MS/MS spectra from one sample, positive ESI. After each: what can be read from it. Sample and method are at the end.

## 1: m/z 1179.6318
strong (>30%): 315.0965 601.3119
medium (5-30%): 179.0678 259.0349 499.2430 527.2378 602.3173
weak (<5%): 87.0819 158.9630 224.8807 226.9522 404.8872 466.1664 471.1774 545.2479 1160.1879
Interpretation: Best ion formula, uncertain: C56H102NaO20P2+. Another ion of the same compound would help confirm this. Much of the strong signal is not assigned to this ion. Retention 5.1 min.

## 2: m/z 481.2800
strong (>30%): 57.0704 [C4H9+] 71.0859 [C5H11+] 87.0442 [C4H7O2+] 89.0598 [C4H9O2+] 133.0860 [C6H13O3+] 481.2750 [C24H42NaO8+ (precursor)]
medium (5-30%): 69.0701 [C5H9+] 81.0698 [C6H9+] 83.0855 [C6H11+] 85.1013 [C6H13+] 90.9764 95.0852 [C7H11+] 113.0592 [C6H9O2+] 131.0703 [C6H11O3+] 141.0542 [C7H9O3+] 177.1130 [C8H17O4+] 195.1222 [C8H19O5+] 239.1485 [C10H23O6+] 283.1735 465.3751
weak (<5%): 59.0496 [C3H7O+] 67.0547 73.0650 [C4H9O+] 85.0650 93.0697 97.0646 97.1013 107.0699 109.1014 111.1168 125.0597 135.0799 135.1168 221.1175 277.1806 447.3471
Interpretation: Likely formula C24H42O8 ([M+Na]+, ion C24H42NaO8+). Class: Carboxylic acids and derivatives. Another ion of the same compound would help confirm this. Confidence 0.82. Retention 5.1 min.

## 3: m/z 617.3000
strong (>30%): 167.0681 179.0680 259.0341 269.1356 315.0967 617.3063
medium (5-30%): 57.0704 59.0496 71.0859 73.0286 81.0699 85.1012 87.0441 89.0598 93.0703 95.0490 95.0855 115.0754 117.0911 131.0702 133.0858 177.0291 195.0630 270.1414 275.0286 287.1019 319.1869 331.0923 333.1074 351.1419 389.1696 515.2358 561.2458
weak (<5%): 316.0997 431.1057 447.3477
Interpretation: By mass alone: 133.0858 C6H13O3+, 131.0702 C6H11O3+, 117.0911 C6H13O2+, 115.0754 C6H11O2+, 95.0855 C7H11+, 93.0703 C7H9+, 89.0598 C4H9O2+, 87.0441 C4H7O2+, 85.1012 C6H13+, 81.0699 C6H9+, 73.0286 C3H5O2+, 71.0859 C5H11+, 59.0496 C3H7O+, 57.0704 C4H9+. Commonly read as 133.0858 (polyethylene glycol unit), 89.0598 (polyethylene glycol unit), though other structures fit. Retention 5.1 min.

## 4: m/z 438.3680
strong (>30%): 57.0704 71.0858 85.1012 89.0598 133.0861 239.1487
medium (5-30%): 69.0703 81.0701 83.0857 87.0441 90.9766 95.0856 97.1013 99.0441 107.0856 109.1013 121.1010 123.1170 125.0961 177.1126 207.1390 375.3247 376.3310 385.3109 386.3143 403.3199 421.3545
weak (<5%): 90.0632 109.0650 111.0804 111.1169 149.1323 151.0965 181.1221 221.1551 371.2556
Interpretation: By mass alone: 133.0861 C6H13O3+, 125.0961 C8H13O+, 123.1170 C9H15+, 121.1010 C9H13+, 109.1013 C8H13+, 107.0856 C8H11+, 99.0441 C5H7O2+, 97.1013 C7H13+, 95.0856 C7H11+, 89.0598 C4H9O2+, 87.0441 C4H7O2+, 85.1012 C6H13+, 83.0857 C6H11+, 81.0701 C6H9+, 71.0858 C5H11+, 69.0703 C5H9+, 57.0704 C4H9+. Commonly read as 133.0861 (polyethylene glycol unit), 89.0598 (polyethylene glycol unit), though other structures fit. Retention 5.1 min.

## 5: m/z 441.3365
strong (>30%): 423.3259 [C29H43O2+ loss of H2O] 424.3292
medium (5-30%): 81.0700 [C6H9+] 90.9767 95.0855 [C7H11+] 109.1012 [C8H13+] 123.1166 [C9H15+] 158.9640 285.1848 [C19H25O2+] 441.3337 [C29H45O3+ (precursor)]
weak (<5%): 55.0547 57.0703 [C4H9+] 67.0546 69.0701 [C5H9+] 71.0856 83.0855 [C6H11+] 93.0699 97.1011 107.0856 [C8H11+] 111.0805 121.1012 [C9H13+] 133.1012 [C10H13+] 135.0807 135.1168 137.1323 [C10H17+] 149.1326 159.1167 175.1120 [C12H15O+] 299.2005 327.2672 340.2762 341.2832 [C24H37O+] 353.2834 381.2753 381.3168 405.3129
Interpretation: Likely formula C29H44O3 ([M+H]+, ion C29H45O3+). Confidence 0.86. Retention 5.1 min.

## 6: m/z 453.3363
strong (>30%): 57.0704 [C4H9+] 59.0496 [C3H7O+] 71.0860 [C5H11+] 85.1014 [C6H13+] 89.0598 95.0855 [C7H11+] 103.0756 [C5H11O2+] 133.0862 453.3372 [C30H45O3+ (precursor)]
medium (5-30%): 67.0546 [C5H7+] 69.0702 [C5H9+] 81.0702 [C6H9+] 83.0859 [C6H11+] 87.0441 [C4H7O2+] 93.0699 [C7H9+] 97.0651 [C6H9O+] 97.1013 [C7H13+] 99.1169 [C7H15+] 107.0853 [C8H11+] 109.1013 [C8H13+] 111.1169 [C8H15+] 121.1013 [C9H13+] 123.1166 [C9H15+] 125.0597 [C7H9O2+] 135.1173 [C10H15+] 137.1326 [C10H17+] 139.1119 [C9H15O+] 143.0703 [C7H11O3+] 147.1016 [C7H15O3+] 165.0550 [C9H9O3+] 221.1173 [C13H17O3+] 239.1501 253.1651 340.2726 435.3242 [C30H43O2+ loss of H2O] 447.3484
Interpretation: The ion is C30H45O3+. A better scan would help confirm this. Confidence 0.93. Retention 5.1 min.

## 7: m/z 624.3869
strong (>30%): 180.9898 [C4H6O6P+] 235.0004 [C7H8O7P+] 262.9950 [C8H8O8P+]
medium (5-30%): 152.9949 [C3H6O5P+] 162.9792 [C4H4O5P+] 191.0105 [C6H8O5P+] 216.9898 [C7H6O6P+] 219.0056 [C7H8O6P+] 237.0524 [C8H14O6P+] 244.9845 [C8H6O7P+] 263.9985 293.1147 [C12H22O6P+] 319.0578 [C12H16O8P+] 375.1206 393.1316 449.1938
weak (<5%): 55.0183 57.0704 [C4H9+] 101.0233 134.9836 145.0051 [C5H6O3P+] 181.9931 188.9950 199.0005 207.0058 236.0041 275.0682 291.0626 320.0605 337.0683 349.1776 447.3471 450.1973 505.2549 523.2656 579.3264
Interpretation: Best ion formula, uncertain: C30H59NO10P+. Confidence 0.67. Retention 5.1 min.

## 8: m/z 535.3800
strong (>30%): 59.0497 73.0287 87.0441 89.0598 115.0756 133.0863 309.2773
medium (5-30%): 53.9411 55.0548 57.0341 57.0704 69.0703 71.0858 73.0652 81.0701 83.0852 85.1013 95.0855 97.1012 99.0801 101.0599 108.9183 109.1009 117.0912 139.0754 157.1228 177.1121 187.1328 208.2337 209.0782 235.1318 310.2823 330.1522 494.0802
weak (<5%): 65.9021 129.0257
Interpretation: By mass alone: 157.1228 C9H17O2+, 133.0863 C6H13O3+, 117.0912 C6H13O2+, 115.0756 C6H11O2+, 109.1009 C8H13+, 101.0599 C5H9O2+, 97.1012 C7H13+, 95.0855 C7H11+, 89.0598 C4H9O2+, 87.0441 C4H7O2+, 85.1013 C6H13+, 83.0852 C6H11+, 81.0701 C6H9+, 73.0652 C4H9O+, 73.0287 C3H5O2+, 71.0858 C5H11+, 69.0703 C5H9+, 59.0497 C3H7O+, 57.0704 C4H9+, 57.0341 C3H5O+, 55.0548 C4H7+. Commonly read as 133.0863 (polyethylene glycol unit), 89.0598 (polyethylene glycol unit), though other structures fit. Retention 5.1 min.

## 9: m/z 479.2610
strong (>30%): 87.0442 [C4H7O2+] 89.0598 [C4H9O2+] 479.2622 [C24H40NaO8+ (precursor)]
medium (5-30%): 55.0548 [C4H7+] 57.0704 [C4H9+] 69.0701 [C5H9+] 71.0859 [C5H11+] 73.0651 [C4H9O+] 80.9480 81.0702 [C6H9+] 85.1013 [C6H13+] 90.9767 95.0858 [C7H11+] 97.1013 [C7H13+] 131.0703 [C6H11O3+] 133.0857 [C6H13O3+] 140.0684 195.1226 [C8H19O5+] 216.9226 239.1490 [C10H23O6+] 343.2221 423.1989 [C20H32NaO8+ loss of C4H8] 443.3534
weak (<5%): 73.0286 [C3H5O2+] 83.0857 107.0854 109.1013 133.1011 [C10H13+] 136.9995 143.1075 147.1165 148.9822 151.0963 177.1118 367.1379 [C16H24NaO8+] 377.3275
Interpretation: Likely formula C24H40O8 ([M+Na]+, ion C24H40NaO8+). Another ion of the same compound would help confirm this. Confidence 0.71. Retention 5.1 min.

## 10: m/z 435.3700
strong (>30%): 57.0704 [C4H9+] 71.0858 [C5H11+] 87.0442 [C4H7O2+] 89.0598 151.0967 [C6H15O4+]
medium (5-30%): 69.0702 [C5H9+] 81.0701 [C6H9+] 85.1013 [C6H13+] 95.0856 [C7H11+] 107.0856 [C8H11+] 109.1012 [C8H13+] 121.1009 [C9H13+] 133.0859 133.1012 [C10H13+] 147.1168 [C11H15+] 159.1171 [C12H15+] 162.9979 195.1225 [C8H19O5+] 333.2992 [C19H41O4+] 391.3428 [C22H47O5+ loss of C2H4O] 417.3378
weak (<5%): 83.0857 [C6H11+] 93.0699 [C7H9+] 97.1014 [C7H13+] 99.1171 103.0751 107.0701 119.0859 [C9H11+] 145.1011 155.0107 155.0703 [C8H11O3+] 175.0967 [C8H15O4+] 175.1487 189.1644 [C14H21+] 399.3241 419.3772
Interpretation: Best ion formula, uncertain: C24H51O6+. Confidence 0.55. Retention 5.1 min.
Structure candidates for C24H50O6 [M+H]+, most likely first: CCCCCCCCCCCCCCOCCOCCOCCOCCOCCO 0.43; not listed 0.57

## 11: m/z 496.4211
strong (>30%): 89.0598 133.0860
medium (5-30%): 57.0704 [C4H9+] 59.0496 [C3H7O+] 71.0859 [C5H11+] 73.0651 [C4H9O+] 83.0857 [C6H11+] 85.1013 [C6H13+] 103.0754 [C5H11O2+] 177.1124 283.1750 [C12H27O7+] 479.3948 [C26H55O7+ loss of NH3]
weak (<5%): 69.0703 72.0892 81.0701 87.0443 [C4H7O2+] 90.0631 95.0856 97.1014 [C7H13+] 99.1170 107.0703 109.1014 111.1169 117.0912 121.1012 134.0891 147.1018 195.1234 239.1496 277.2161 285.2774 329.3053 443.3542 447.3464 448.3527 480.3971
Interpretation: Tentatively 3,6,9,12,15,18-Hexaoxadotriacontan-1-ol, CCCCCCCCCCCCCCOCCOCCOCCOCCOCCOCCO or a related isomer (C26H54O7, [M+NH4]+). Class: Organooxygen compounds. Confidence 0.57. Retention 5.1 min.
Structure candidates for C26H54O7 [M+NH4]+, most likely first: 3,6,9,12,15,18-Hexaoxadotriacontan-1-ol, CCCCCCCCCCCCCCOCCOCCOCCOCCOCCOCCO 0.57; not listed 0.43

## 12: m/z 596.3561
strong (>30%): 180.9898 [C4H6O6P+] 262.9951 [C8H8O8P+]
medium (5-30%): 57.0704 [C4H9+] 99.0078 [C4H3O3+] 152.9950 [C3H6O5P+] 162.9792 [C4H4O5P+] 216.9904 [C7H6O6P+] 219.0056 [C7H8O6P+] 235.0005 [C7H8O7P+] 237.0525 [C8H14O6P+] 244.9846 [C8H6O7P+] 293.1144 [C12H22O6P+] 319.0576 [C12H16O8P+] 375.1202 393.1311 449.1941
weak (<5%): 55.0183 71.0858 89.0597 [C4H9O2+] 101.0233 134.9841 145.0052 181.9929 191.0105 199.0000 207.0058 236.0034 263.9983 275.0683 291.0630 320.0622 349.1772 447.3452 450.1978 505.2569 523.2657
Interpretation: Likely formula C28H51O10P ([M+NH4]+, ion C28H55NO10P+). Confidence 0.79. Retention 5.1 min.
Structure candidates for C28H51O10P [M+NH4]+, most likely first: CCCCOC(=O)CC(C(=O)OCCCC)P(=O)(OCCCC)C(CC(=O)OCCCC)C(=O)OCCCC (in silico) 0.16; not listed 0.84

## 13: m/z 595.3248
strong (>30%): 89.0234 [C3H5O3+] 99.0077 [C4H3O3+] 180.9898 [C4H6O6P+]
medium (5-30%): 57.0704 [C4H9+] 71.0131 [C3H3O2+] 98.9843 [H4O4P+] 117.0183 [C4H5O4+] 152.9949 [C3H6O5P+] 155.0703 [C8H11O3+] 162.9792 [C4H4O5P+] 173.0813 [C8H13O4+] 237.0525 [C8H14O6P+] 409.1259 [C16H26O10P+]
weak (<5%): 55.0185 58.0738 89.0598 90.0268 100.0111 101.0235 134.9839 145.0860 [C7H13O3+] 181.9935 196.9847 199.0002 [C4H8O7P+] 229.1439 253.0472 [C8H14O7P+] 278.9886 293.1150 297.0003 311.1247 335.0522 353.0642 410.1281 447.3472 448.3507 465.1896
Interpretation: Best ion formula, uncertain: C28H52O11P+. Confidence 0.65. Retention 5.1 min.

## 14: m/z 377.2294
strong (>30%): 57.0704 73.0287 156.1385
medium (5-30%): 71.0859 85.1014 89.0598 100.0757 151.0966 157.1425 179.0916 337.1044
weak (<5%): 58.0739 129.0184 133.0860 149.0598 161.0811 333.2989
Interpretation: Ranked ion formulas (unconfirmed): C17H33N2O7+ 0.20. By mass alone: 156.1385 C9H18NO+, 100.0757 C5H10NO+, 89.0598 C4H9O2+, 85.1014 C6H13+, 73.0287 C3H5O2+, 71.0859 C5H11+, 57.0704 C4H9+. Commonly read as 89.0598 (polyethylene glycol unit), though other structures fit. Retention 5.1 min.

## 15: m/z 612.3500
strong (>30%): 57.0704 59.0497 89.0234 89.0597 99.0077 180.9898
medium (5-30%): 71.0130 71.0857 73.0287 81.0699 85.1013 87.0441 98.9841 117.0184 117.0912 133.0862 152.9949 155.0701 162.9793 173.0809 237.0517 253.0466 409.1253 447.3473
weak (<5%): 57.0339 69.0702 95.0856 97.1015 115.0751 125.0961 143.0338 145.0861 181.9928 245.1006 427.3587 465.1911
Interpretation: Ranked ion formulas (unconfirmed): C28H55NO11P+ 0.58. If right, neutral C28H54NO11P, [M+H]+. Under C28H55NO11P+: fragment formulas: 253.0466 C8H14O7P+, 237.0517 C8H14O6P+, 180.9898 C4H6O6P+, 173.0809 C8H13O4+, 162.9793 C4H4O5P+, 155.0701 C8H11O3+, 152.9949 C3H6O5P+, 133.0862 C6H13O3+, 117.0912 C6H13O2+, 117.0184 C4H5O4+, 115.0751 C6H11O2+, 99.0077 C4H3O3+, 98.9841 H4O4P+, 97.1015 C7H13+, 95.0856 C7H11+, 89.0597 C4H9O2+, 89.0234 C3H5O3+, 87.0441 C4H7O2+, 85.1013 C6H13+, 81.0699 C6H9+, 73.0287 C3H5O2+, 71.0857 C5H11+, 71.0130 C3H3O2+, 59.0497 C3H7O+, 57.0704 C4H9+. Retention 5.1 min.

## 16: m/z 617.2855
strong (>30%): 617.2882 [C28H51KO10P+ (precursor)]
medium (5-30%): 57.0704 [C4H9+] 59.0497 [C3H7O+] 71.0859 [C5H11+] 73.0288 [C3H5O2+] 89.0597 [C4H9O2+] 99.0439 [C5H7O2+] 269.1359 485.3020 [C26H46O6P+]
weak (<5%): 67.0547 [C5H7+] 69.0704 [C5H9+] 81.0699 [C6H9+] 83.0857 [C6H11+] 85.1013 [C6H13+] 87.0443 [C4H7O2+] 92.1078 95.0853 [C7H11+] 97.0651 [C6H9O+] 117.0916 [C6H13O2+] 121.0645 [C8H9O+] 121.1015 [C9H13+] 131.0705 [C6H11O3+] 133.0862 [C6H13O3+] 149.0601 [C9H9O2+] 153.0538 [C8H9O3+] 163.0758 [C10H11O2+] 167.0694 [C9H11O3+] 216.9228 317.1713 431.1085 459.7585 543.2087 561.2305 570.1409
Interpretation: Likely formula C28H51O10P ([M+K]+, ion C28H51KO10P+). Another ion of the same compound would help confirm this. Confidence 0.70. Retention 5.1 min.

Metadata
Organism: Homo sapiens
Instrument: Q Exactive
Sample metadata: time: day 3; method: C18 reverse phase, positive ESI, Q Exactive; extract: ethanol-water (9:1); material: oral cavity swab
